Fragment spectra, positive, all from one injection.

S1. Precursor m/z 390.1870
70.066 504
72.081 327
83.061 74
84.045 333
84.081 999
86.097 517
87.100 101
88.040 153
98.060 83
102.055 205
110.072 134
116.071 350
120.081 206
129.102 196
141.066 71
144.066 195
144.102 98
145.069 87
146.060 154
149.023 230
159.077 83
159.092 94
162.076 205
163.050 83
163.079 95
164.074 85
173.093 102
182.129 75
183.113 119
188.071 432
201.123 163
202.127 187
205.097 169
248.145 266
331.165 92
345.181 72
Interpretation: Ion formula probably C16H28N3O8+. The call may need more than this one scan. tR 7.8 min.
Peak formulas, by exact mass: 205.097 C11H13N2O2+; 201.123 C9H17N2O3+; 188.071 C11H10NO2+; 183.113 C9H15N2O2+; 182.129 C9H16N3O+; 173.093 C7H13N2O3+; 163.050 C8H7N2O2+; 162.076 C6H12NO4+; 159.092 C10H11N2+; 159.077 C6H11N2O3+; 149.023 C8H5O3+; 146.060 C9H8NO+; 144.102 C7H14NO2+; 144.066 C6H10NO3+; 141.066 C6H9N2O2+; 129.102 C6H13N2O+; 120.081 C8H10N+; 116.071 C5H10NO2+; 110.072 C5H8N3+; 102.055 C4H8NO2+; 98.060 C5H8NO+; 88.040 C3H6NO2+; 86.097 C5H12N+; 84.081 C5H10N+; 84.045 C4H6NO+; 83.061 C4H7N2+; 72.081 C4H10N+; 70.066 C4H8N+
Candidates for C16H27N3O8 [M+H]+, with the chance of each: Glu-Glu-Leu, CC(C)CC(NC(=O)C(CCC(=O)O)NC(=O)C(N)CCC(=O)O)C(=O)O 0.16; Glu-Glu-Ile, CCC(C)C(NC(=O)C(CCC(=O)O)NC(=O)C(N)CCC(=O)O)C(=O)O 0.03; other 0.81

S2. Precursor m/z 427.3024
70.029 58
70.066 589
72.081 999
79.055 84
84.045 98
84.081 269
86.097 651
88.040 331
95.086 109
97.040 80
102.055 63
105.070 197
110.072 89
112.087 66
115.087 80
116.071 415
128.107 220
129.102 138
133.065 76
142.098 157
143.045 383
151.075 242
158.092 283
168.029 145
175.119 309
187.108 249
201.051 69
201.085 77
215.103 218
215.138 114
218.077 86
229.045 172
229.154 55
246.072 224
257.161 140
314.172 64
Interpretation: Tentatively leupeptin, CC(=O)NC(CC(C)C)C(=O)NC(CC(C)C)C(=O)NC(C=O)CCCNC(=N)N or a related isomer (C20H38N6O4, [M+H]+). Likely class: Carboxylic acids and derivatives. This scan alone may not settle the call. tR 7.8 min.
Peak formulas, by exact mass: 257.161 C11H21N4O3+; 229.154 C11H21N2O3+; 215.103 C9H15N2O4+; 187.108 C8H15N2O3+; 175.119 C6H15N4O2+; 168.029 C7H6NO4+; 158.092 C6H12N3O2+; 151.075 C9H11O2+; 143.045 C5H7N2O3+; 142.098 C6H12N3O+; 133.065 C9H9O+; 129.102 C6H13N2O+; 128.107 C7H14NO+; 116.071 C5H10NO2+; 115.087 C5H11N2O+; 112.087 C5H10N3+; 110.072 C5H8N3+; 105.070 C8H9+; 102.055 C4H8NO2+; 97.040 C4H5N2O+; 95.086 C7H11+; 88.040 C3H6NO2+; 86.097 C5H12N+; 84.081 C5H10N+; 84.045 C4H6NO+; 79.055 C6H7+; 72.081 C4H10N+; 70.066 C4H8N+; 70.029 C3H4NO+
Candidates for C20H38N6O4 [M+H]+, with the chance of each: leupeptin, CC(=O)NC(CC(C)C)C(=O)NC(CC(C)C)C(=O)NC(C=O)CCCNC(=N)N 0.61; other 0.39

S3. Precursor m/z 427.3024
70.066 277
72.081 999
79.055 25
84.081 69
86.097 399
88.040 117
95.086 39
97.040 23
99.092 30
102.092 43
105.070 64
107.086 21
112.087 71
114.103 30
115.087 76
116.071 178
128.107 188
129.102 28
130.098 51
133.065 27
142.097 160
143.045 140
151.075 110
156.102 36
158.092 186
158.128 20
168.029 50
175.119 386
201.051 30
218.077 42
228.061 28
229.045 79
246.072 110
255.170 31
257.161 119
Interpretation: Tentatively leupeptin, CC(=O)NC(CC(C)C)C(=O)NC(CC(C)C)C(=O)NC(C=O)CCCNC(=N)N or a related isomer (C20H38N6O4, [M+H]+). Likely class: Carboxylic acids and derivatives. This scan alone may not settle the call. tR 7.9 min.
Peak formulas, by exact mass: 257.161 C11H21N4O3+; 175.119 C6H15N4O2+; 168.029 C7H6NO4+; 158.092 C6H12N3O2+; 151.075 C9H11O2+; 143.045 C5H7N2O3+; 142.097 C6H12N3O+; 130.098 C5H12N3O+; 128.107 C7H14NO+; 116.071 C5H10NO2+; 115.087 C5H11N2O+; 112.087 C5H10N3+; 105.070 C8H9+; 102.092 C5H12NO+; 88.040 C3H6NO2+; 86.097 C5H12N+; 84.081 C5H10N+; 72.081 C4H10N+; 70.066 C4H8N+
Candidates for C20H38N6O4 [M+H]+, with the chance of each: leupeptin, CC(=O)NC(CC(C)C)C(=O)NC(CC(C)C)C(=O)NC(C=O)CCCNC(=N)N 0.61; other 0.39

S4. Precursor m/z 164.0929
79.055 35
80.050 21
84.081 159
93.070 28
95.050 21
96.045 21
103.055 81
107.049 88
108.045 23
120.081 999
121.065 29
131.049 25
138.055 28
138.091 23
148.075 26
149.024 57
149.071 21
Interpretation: Fragments with one fitting formula: 120.081 C8H10N+, 107.049 C7H7O+, 103.055 C8H7+, 84.081 C5H10N+. Often a marker: 120.081 (phenylalanine immonium), 84.081 (lysine or pipecolate immonium); isomers are possible. Formula: undetermined. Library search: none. tR 7.9 min.

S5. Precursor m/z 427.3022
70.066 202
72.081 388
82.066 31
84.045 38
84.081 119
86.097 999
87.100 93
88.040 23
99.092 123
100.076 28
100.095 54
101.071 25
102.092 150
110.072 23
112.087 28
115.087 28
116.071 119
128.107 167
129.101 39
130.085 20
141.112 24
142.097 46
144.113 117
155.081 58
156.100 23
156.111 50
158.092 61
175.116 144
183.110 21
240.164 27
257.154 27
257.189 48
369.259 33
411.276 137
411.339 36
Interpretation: Ion C20H39N6O4+, likely [M+H]+ of C20H38N6O4; structure open. Likely class: Carboxylic acids and derivatives. tR 7.9 min.
Peak formulas, by exact mass: 158.092 C6H12N3O2+; 155.081 C7H11N2O2+; 144.113 C6H14N3O+; 142.097 C6H12N3O+; 128.107 C7H14NO+; 116.071 C5H10NO2+; 102.092 C5H12NO+; 99.092 C5H11N2+; 86.097 C5H12N+; 84.081 C5H10N+; 72.081 C4H10N+; 70.066 C4H8N+
Candidates for C20H38N6O4 [M+H]+, with the chance of each: leupeptin, CC(=O)NC(CC(C)C)C(=O)NC(CC(C)C)C(=O)NC(C=O)CCCNC(=N)N 0.13; other 0.87

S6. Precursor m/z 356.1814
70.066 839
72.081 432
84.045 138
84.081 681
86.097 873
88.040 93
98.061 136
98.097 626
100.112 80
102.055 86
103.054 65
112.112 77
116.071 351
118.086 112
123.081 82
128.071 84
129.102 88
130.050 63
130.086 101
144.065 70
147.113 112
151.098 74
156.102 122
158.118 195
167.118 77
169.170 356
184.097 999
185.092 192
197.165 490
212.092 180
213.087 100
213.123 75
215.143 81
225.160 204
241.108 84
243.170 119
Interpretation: Candidate ion formulas, none certain: C16H26N3O6+, score 0.76. The first would be C16H25N3O6 as [M+H]+. Assuming C16H26N3O6+: main product ions: 243.170 C12H23N2O3+, 241.108 C12H17O5+, 225.160 C12H21N2O2+, 215.143 C15H19O+, 213.123 C10H17N2O3+, 213.087 C9H13N2O4+, 212.092 C10H14NO4+, 197.165 C11H21N2O+, 185.092 C8H13N2O3+, 184.097 C9H14NO3+, 169.170 C10H21N2+, 167.118 C9H15N2O+, 158.118 C8H16NO2+, 156.102 C8H14NO2+, 151.098 C6H15O4+, 147.113 C6H15N2O2+, 144.065 C6H10NO3+, 130.086 C6H12NO2+, 130.050 C5H8NO3+, 129.102 C6H13N2O+, 128.071 C6H10NO2+, 123.081 C8H11O+, 118.086 C5H12NO2+, 116.071 C5H10NO2+, 112.112 C7H14N+, 103.054 C8H7+, 102.055 C4H8NO2+, 100.112 C6H14N+, 98.097 C6H12N+, 98.061 C5H8NO+, 88.040 C3H6NO2+, 86.097 C5H12N+, 84.081 C5H10N+, 84.045 C4H6NO+, 72.081 C4H10N+, 70.066 C4H8N+. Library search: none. tR 8.1 min.

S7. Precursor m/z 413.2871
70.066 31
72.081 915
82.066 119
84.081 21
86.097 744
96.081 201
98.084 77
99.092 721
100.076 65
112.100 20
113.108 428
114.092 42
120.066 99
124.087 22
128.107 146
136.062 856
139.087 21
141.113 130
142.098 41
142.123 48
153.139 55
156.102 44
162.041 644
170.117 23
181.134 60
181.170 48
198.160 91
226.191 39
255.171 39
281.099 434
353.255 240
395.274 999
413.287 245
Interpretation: Ion formula C19H37N6O4+; adduct and structure open. tR 8.1 min.
Peak formulas, by exact mass: 413.287 precursor; 353.255 C18H33N4O3+ (loss of CH4N2O); 198.160 C10H20N3O+; 181.170 C11H21N2+; 181.134 C10H17N2O+; 162.041 C6H4N5O+; 156.102 C8H14NO2+; 153.139 C9H17N2+; 142.123 C8H16NO+; 142.098 C6H12N3O+; 141.113 C6H13N4+; 136.062 C5H6N5+; 128.107 C7H14NO+; 120.066 C4H10NO3+; 114.092 C6H12NO+; 113.108 C6H13N2+; 100.076 C5H10NO+; 99.092 C5H11N2+; 96.081 C6H10N+; 86.097 C5H12N+; 82.066 C5H8N+; 72.081 C4H10N+

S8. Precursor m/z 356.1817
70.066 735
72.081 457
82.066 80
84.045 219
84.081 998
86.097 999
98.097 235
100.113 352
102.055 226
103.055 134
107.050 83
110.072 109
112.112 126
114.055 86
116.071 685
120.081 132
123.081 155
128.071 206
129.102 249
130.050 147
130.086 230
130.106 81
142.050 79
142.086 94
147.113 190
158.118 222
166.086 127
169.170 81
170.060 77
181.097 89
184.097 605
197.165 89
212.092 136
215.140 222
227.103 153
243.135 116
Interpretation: Candidate ion formulas, none certain: C16H26N3O6+, score 0.76. The first would be C16H25N3O6 as [M+H]+. Assuming C16H26N3O6+: main product ions: 243.135 C11H19N2O4+, 227.103 C10H15N2O4+, 215.140 C10H19N2O3+, 212.092 C10H14NO4+, 197.165 C11H21N2O+, 184.097 C9H14NO3+, 181.097 C9H13N2O2+, 170.060 C11H8NO+, 169.170 C10H21N2+, 166.086 C9H12NO2+, 158.118 C8H16NO2+, 147.113 C6H15N2O2+, 142.086 C7H12NO2+, 142.050 C6H8NO3+, 130.086 C6H12NO2+, 130.050 C5H8NO3+, 129.102 C6H13N2O+, 128.071 C6H10NO2+, 123.081 C8H11O+, 120.081 C8H10N+, 116.071 C5H10NO2+, 114.055 C5H8NO2+, 112.112 C7H14N+, 110.072 C5H8N3+, 107.050 C7H7O+, 103.055 C8H7+, 102.055 C4H8NO2+, 100.113 C6H14N+, 98.097 C6H12N+, 86.097 C5H12N+, 84.081 C5H10N+, 84.045 C4H6NO+, 82.066 C5H8N+, 72.081 C4H10N+, 70.066 C4H8N+. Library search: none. tR 8.1 min.

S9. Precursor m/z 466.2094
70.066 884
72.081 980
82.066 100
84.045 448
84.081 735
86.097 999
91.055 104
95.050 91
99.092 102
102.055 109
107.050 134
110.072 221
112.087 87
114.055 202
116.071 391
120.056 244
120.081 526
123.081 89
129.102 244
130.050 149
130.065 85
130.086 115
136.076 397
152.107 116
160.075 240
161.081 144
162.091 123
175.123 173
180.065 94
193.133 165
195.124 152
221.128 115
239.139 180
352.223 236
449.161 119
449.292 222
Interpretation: Fragments with one fitting formula: 152.107 C9H14NO+, 136.076 C8H10NO+, 130.086 C6H12NO2+, 130.065 C9H8N+, 130.050 C5H8NO3+, 129.102 C6H13N2O+, 123.081 C8H11O+, 120.081 C8H10N+, 120.056 C6H6N3+, 116.071 C5H10NO2+, 114.055 C5H8NO2+, 112.087 C5H10N3+, 110.072 C5H8N3+, 107.050 C7H7O+, 102.055 C4H8NO2+, 99.092 C5H11N2+, 95.050 C6H7O+, 91.055 C7H7+, 86.097 C5H12N+, 84.081 C5H10N+, 84.045 C4H6NO+, 82.066 C5H8N+, 72.081 C4H10N+, 70.066 C4H8N+. Often a marker: 136.076 (tyrosine immonium), 120.081 (phenylalanine immonium), 110.072 (histidine immonium); isomers are possible. Formula: undetermined. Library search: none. tR 8.1 min.

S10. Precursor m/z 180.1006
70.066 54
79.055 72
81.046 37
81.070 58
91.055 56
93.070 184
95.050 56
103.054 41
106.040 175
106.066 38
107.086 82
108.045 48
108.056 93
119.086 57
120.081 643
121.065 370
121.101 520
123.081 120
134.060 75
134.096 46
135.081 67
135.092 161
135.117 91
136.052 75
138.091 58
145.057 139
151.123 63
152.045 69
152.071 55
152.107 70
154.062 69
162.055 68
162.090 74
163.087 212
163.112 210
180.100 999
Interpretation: Neutral losses: H2O to 162.090, CO to 152.107, CH3NO to 135.081. Fragments with one fitting formula: 152.071 C8H10NO2+, 138.091 C8H12NO+, 135.092 C8H11N2+, 135.081 C9H11O+, 134.096 C9H12N+, 123.081 C8H11O+, 121.101 C9H13+, 121.065 C8H9O+, 120.081 C8H10N+, 119.086 C9H11+, 107.086 C8H11+, 106.066 C7H8N+, 106.040 C5H4N3+, 103.054 C8H7+, 95.050 C6H7O+, 93.070 C7H9+, 91.055 C7H7+, 81.070 C6H9+, 79.055 C6H7+, 70.066 C4H8N+. Often a marker: 120.081 (phenylalanine immonium); isomers are possible. Formula: undetermined. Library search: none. tR 8.2 min.

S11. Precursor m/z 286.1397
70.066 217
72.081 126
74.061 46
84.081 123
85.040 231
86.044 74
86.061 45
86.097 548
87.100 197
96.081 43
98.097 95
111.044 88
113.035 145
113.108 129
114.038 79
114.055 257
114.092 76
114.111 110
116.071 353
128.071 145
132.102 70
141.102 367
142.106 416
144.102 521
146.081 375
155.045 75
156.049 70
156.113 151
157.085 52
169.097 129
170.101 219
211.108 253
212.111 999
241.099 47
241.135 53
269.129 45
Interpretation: Ion C12H20N3O5+, likely [M+H]+ of C12H19N3O5; structure open. This scan alone may not settle the call. tR 8.2 min.
Peak formulas, by exact mass: 211.108 C10H15N2O3+ (loss of C2H5NO2); 169.097 C8H13N2O2+; 156.113 C7H14N3O+; 155.045 C6H7N2O3+; 146.081 C6H12NO3+; 144.102 C7H14NO2+; 141.102 C7H13N2O+; 132.102 C6H14NO2+; 128.071 C6H10NO2+; 116.071 C5H10NO2+; 114.092 C6H12NO+; 114.055 C5H8NO2+; 113.108 C6H13N2+; 113.035 C4H5N2O2+; 111.044 C6H7O2+; 98.097 C6H12N+; 96.081 C6H10N+; 86.097 C5H12N+; 86.061 C4H8NO+; 85.040 C3H5N2O+; 84.081 C5H10N+; 74.061 C3H8NO+; 72.081 C4H10N+; 70.066 C4H8N+

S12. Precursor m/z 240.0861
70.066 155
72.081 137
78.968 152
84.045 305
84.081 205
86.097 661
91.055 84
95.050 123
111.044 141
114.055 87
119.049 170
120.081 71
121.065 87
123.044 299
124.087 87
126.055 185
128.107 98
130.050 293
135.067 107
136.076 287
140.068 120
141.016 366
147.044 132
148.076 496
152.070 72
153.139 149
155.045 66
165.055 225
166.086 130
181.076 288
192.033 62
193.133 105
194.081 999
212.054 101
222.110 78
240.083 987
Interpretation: Neutral losses: CH2O2 to 194.081, C2H2O3 to 166.086, C2H5NO2 to 165.055, C5H7NO3 to 111.044. Candidate ion formulas, none certain: C11H14NO5+, score 0.81. The first would be C11H13NO5 as [M+H]+. Assuming C11H14NO5+: peaks explained: 194.081 C10H12NO3+, 166.086 C9H12NO2+, 165.055 C9H9O3+, 152.070 C8H10NO2+, 148.076 C9H10NO+, 147.044 C9H7O2+, 136.076 C8H10NO+, 130.050 C5H8NO3+, 126.055 C6H8NO2+, 123.044 C7H7O2+, 121.065 C8H9O+, 120.081 C8H10N+, 119.049 C8H7O+, 114.055 C5H8NO2+, 111.044 C6H7O2+, 95.050 C6H7O+, 91.055 C7H7+, 84.081 C5H10N+, 84.045 C4H6NO+, 72.081 C4H10N+, 70.066 C4H8N+. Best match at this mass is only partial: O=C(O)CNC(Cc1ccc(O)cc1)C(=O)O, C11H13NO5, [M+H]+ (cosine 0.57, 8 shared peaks). tR 8.2 min.

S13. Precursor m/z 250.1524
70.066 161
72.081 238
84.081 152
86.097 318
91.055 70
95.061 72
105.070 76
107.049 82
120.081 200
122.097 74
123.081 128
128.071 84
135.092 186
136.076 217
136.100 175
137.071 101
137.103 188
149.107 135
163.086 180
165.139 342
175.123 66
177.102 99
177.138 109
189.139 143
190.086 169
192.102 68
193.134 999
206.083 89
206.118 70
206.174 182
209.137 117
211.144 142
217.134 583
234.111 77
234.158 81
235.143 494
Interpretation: Fragments with one fitting formula: 165.139 C10H17N2+, 128.071 C6H10NO2+, 123.081 C8H11O+, 95.061 C5H7N2+, 86.097 C5H12N+, 84.081 C5H10N+, 72.081 C4H10N+. Often a marker: 86.097 (leucine or isoleucine immonium), 84.081 (lysine or pipecolate immonium); isomers are possible. Formula: undetermined. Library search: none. tR 8.4 min.

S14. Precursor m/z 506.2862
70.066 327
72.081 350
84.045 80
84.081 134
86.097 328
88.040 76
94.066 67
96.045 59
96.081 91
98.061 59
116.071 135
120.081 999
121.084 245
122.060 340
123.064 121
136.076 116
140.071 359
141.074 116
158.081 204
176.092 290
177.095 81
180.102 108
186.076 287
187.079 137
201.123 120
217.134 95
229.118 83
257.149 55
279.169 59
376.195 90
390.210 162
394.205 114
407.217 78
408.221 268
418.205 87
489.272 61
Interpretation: Ion C26H40N3O7+, likely [M+H]+ of C26H39N3O7; structure open. tR 8.5 min.
Peak formulas, by exact mass: 257.149 C12H21N2O4+; 217.134 C13H17N2O+; 201.123 C9H17N2O3+; 186.076 C8H12NO4+; 180.102 C10H14NO2+; 176.092 C7H14NO4+; 158.081 C7H12NO3+; 140.071 C7H10NO2+; 136.076 C8H10NO+; 122.060 C7H8NO+; 120.081 C8H10N+; 116.071 C5H10NO2+; 98.061 C5H8NO+; 96.081 C6H10N+; 96.045 C5H6NO+; 94.066 C6H8N+; 88.040 C3H6NO2+; 86.097 C5H12N+; 84.081 C5H10N+; 84.045 C4H6NO+; 72.081 C4H10N+; 70.066 C4H8N+

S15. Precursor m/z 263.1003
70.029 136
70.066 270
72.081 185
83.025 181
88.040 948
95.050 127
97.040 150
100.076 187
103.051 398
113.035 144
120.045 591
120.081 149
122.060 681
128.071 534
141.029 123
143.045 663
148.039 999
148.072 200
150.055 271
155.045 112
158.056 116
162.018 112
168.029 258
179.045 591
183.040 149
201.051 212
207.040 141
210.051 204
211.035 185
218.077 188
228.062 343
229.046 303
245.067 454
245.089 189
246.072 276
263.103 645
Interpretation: Neutral losses: H2O to 245.089. Fragments with one fitting formula: 155.045 C6H7N2O3+, 143.045 C5H7N2O3+, 141.029 C5H5N2O3+, 128.071 C6H10NO2+, 122.060 C7H8NO+, 120.081 C8H10N+, 113.035 C4H5N2O2+, 103.051 C3H7N2O2+, 100.076 C5H10NO+, 97.040 C4H5N2O+, 95.050 C6H7O+, 88.040 C3H6NO2+, 83.025 C3H3N2O+, 72.081 C4H10N+, 70.066 C4H8N+, 70.029 C3H4NO+. Often a marker: 70.066 (proline immonium); isomers are possible. Candidate ion formulas, none certain: C11H16N2NaO4+, score 0.17. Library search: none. tR 8.5 min.

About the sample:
Organism or sample type: Streptomyces cattleya
Mass spectrometer: Q Exactive
Medium: R5A
Genotype: wild type
Extract: PBS
Data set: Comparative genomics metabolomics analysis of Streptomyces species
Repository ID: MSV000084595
